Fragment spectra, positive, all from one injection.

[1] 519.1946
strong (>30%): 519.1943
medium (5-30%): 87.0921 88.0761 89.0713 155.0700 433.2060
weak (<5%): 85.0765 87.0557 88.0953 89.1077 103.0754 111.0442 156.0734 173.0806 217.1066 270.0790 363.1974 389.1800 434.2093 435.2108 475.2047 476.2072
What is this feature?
Mass differences fit CO2 to 475.2047. By mass alone: 89.1077 C4H13N2+, 89.0713 C3H9N2O+, 88.0761 C4H10NO+, 87.0921 C4H11N2+, 87.0557 C3H7N2O+, 85.0765 C4H9N2+. Formula: undetermined. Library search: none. Eluted at 241 s.

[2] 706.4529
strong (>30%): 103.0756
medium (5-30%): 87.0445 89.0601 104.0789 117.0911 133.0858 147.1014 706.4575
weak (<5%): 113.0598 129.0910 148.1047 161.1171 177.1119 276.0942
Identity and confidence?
Best ion formula, uncertain: C32H68NO15+. Eluted at 243 s.
Peaks: m/z 87.0445 C4H7O2+; m/z 89.0601 C4H9O2+; m/z 103.0756 C5H11O2+; m/z 117.0911 C6H13O2+; m/z 147.1014 C7H15O3+; m/z 706.4575 precursor
Structure candidates for C32H64O15 [M+NH4]+, most likely first: C=CCOCCOCCOCCOCCOCCOCCOCCOCCOCCOCCOCCOCCOCCOCCOC 30%; COCCOCCOCCOCCOCCOCCOCCOCCOCCOCCOCCOCCOCCOC1CCCCO1 (in silico) 3%; C=C(C)OCCOCCOCCOCCOCCOCCOCCOCCOCCOCCOCCOCCOCCOCCOC (in silico) 3%; none of these 64%

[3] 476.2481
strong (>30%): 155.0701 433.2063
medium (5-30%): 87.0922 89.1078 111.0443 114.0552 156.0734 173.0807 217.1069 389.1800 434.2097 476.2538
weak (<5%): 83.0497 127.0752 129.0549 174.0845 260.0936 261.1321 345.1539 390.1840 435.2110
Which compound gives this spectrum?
Best ion formula, uncertain: C22H38NO10+. This ion alone may not settle the call. Eluted at 243 s.
Peaks: m/z 83.0497 C5H7O+; m/z 111.0443 C6H7O2+; m/z 114.0552 C5H8NO2+; m/z 173.0807 C8H13O4+; m/z 217.1069 C10H17O5+; m/z 389.1800 C18H29O9+; m/z 433.2063 C20H33O10+; m/z 476.2538 precursor

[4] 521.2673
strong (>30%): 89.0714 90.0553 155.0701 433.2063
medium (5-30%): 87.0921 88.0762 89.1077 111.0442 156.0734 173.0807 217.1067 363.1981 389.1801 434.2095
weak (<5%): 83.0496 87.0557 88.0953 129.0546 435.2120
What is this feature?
By mass alone: 90.0553 C3H8NO2+, 89.1077 C4H13N2+, 89.0714 C3H9N2O+, 88.0762 C4H10NO+, 87.0921 C4H11N2+. Ranked ion formulas (unconfirmed): C27H41N2O6S+ (score 0.09, explains 98%). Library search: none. Eluted at 241 s.

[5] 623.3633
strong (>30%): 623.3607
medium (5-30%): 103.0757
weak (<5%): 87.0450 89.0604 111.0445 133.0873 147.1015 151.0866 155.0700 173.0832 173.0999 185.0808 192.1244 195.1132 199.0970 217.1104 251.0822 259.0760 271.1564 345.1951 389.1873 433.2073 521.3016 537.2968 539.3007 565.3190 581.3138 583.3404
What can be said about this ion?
Best ion formula, uncertain: C28H56NaO13+. A better scan would help confirm this. Eluted at 243 s.
Peaks: m/z 87.0450 C4H7O2+; m/z 89.0604 C4H9O2+; m/z 103.0757 C5H11O2+; m/z 111.0445 C6H7O2+; m/z 147.1015 C7H15O3+; m/z 185.0808 C9H13O4+; m/z 199.0970 C10H15O4+; m/z 271.1564 C14H23O5+; m/z 433.2073 C18H34NaO10+; m/z 521.3016 C25H45O11+; m/z 539.3007 C23H48NaO12+; m/z 581.3138 C25H50NaO13+; m/z 623.3607 precursor
Structure candidates for C28H56O13 [M+Na]+, most likely first: C=CCOCCOCCOCCOCCOCCOCCOCCOCCOCCOCCOCCOCCOC 13%; none of these 87%

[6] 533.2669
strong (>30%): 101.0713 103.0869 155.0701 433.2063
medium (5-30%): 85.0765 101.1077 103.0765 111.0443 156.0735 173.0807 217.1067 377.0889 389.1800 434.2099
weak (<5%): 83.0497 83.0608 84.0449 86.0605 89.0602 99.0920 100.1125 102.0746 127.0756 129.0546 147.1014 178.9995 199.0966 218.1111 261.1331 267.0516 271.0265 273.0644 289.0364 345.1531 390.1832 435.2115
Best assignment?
By mass alone: 103.0869 C4H11N2O+, 101.1077 C5H13N2+, 101.0713 C4H9N2O+, 85.0765 C4H9N2+. Ranked ion formulas (unconfirmed): C28H41N2O6S+ (score 0.09, explains 97%). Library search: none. Eluted at 243 s.

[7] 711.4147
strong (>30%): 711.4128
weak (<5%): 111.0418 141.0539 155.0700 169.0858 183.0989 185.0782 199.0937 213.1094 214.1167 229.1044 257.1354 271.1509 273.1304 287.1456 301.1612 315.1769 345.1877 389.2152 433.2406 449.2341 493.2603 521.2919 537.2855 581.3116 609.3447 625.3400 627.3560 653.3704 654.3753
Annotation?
Best ion formula, uncertain: C32H64NaO15+. Eluted at 242 s.
Peaks: m/z 111.0418 C4H8NaO2+; m/z 169.0858 C9H13O3+; m/z 183.0989 C8H16NaO3+; m/z 185.0782 C7H14NaO4+; m/z 199.0937 C8H16NaO4+; m/z 213.1094 C9H18NaO4+; m/z 229.1044 C9H18NaO5+; m/z 433.2406 C19H38NaO9+; m/z 449.2341 C19H38NaO10+; m/z 493.2603 C21H42NaO11+; m/z 521.2919 C23H46NaO11+; m/z 537.2855 C23H46NaO12+; m/z 581.3116 C25H50NaO13+; m/z 711.4128 precursor
Structure candidates for C32H64O15 [M+Na]+, most likely first: C=CCOCCOCCOCCOCCOCCOCCOCCOCCOCCOCCOCCOCCOCCOCCOC 23%; none of these 77%

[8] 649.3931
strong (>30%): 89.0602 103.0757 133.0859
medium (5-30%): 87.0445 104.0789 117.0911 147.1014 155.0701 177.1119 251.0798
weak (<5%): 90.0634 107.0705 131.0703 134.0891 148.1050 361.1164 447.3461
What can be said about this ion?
[M+H]+ of C29H60O15; best candidate, uncertain: COCCOCCOCCOCCOCCOCCOCCOCCOCCOCCOCCOCCOCCOCCO. Eluted at 242 s.
Peaks: m/z 87.0445 C4H7O2+; m/z 89.0602 C4H9O2+; m/z 103.0757 C5H11O2+; m/z 117.0911 C6H13O2+; m/z 131.0703 C6H11O3+; m/z 147.1014 C7H15O3+; m/z 177.1119 C8H17O4+
Structure candidates for C29H60O15 [M+H]+, most likely first: COCCOCCOCCOCCOCCOCCOCCOCCOCCOCCOCCOCCOCCOCCO 56%; none of these 44%

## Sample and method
Sample origin: Homo sapiens
Instrument: Q Exactive
Study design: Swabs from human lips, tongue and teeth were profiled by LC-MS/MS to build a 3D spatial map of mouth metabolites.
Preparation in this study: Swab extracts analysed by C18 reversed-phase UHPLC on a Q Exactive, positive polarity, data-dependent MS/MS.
Method: C18 RP-UHPLC, Q Exactive, positive mode
Material: mouth swab
Study: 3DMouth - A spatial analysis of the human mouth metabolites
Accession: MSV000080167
